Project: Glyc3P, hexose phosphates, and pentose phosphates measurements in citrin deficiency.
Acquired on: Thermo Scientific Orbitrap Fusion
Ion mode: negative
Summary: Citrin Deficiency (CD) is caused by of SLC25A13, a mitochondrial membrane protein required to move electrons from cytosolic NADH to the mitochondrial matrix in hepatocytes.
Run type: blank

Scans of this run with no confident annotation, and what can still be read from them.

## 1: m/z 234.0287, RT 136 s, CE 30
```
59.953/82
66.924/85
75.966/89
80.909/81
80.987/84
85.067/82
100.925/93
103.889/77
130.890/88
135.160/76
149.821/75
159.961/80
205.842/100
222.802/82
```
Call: Reads as inorganic or metal-containing ion.

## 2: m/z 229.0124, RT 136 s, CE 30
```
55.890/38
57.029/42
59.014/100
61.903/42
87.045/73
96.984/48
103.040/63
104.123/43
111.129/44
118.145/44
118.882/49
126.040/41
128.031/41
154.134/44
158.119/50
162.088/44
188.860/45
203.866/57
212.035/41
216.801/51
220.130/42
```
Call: Tentative composition C5H10O8P-. This scan alone may not settle the call. Much of the strong signal is not assigned to this ion.

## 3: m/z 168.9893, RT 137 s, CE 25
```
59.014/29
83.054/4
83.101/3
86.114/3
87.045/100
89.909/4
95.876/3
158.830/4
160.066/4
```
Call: Formula: undetermined. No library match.
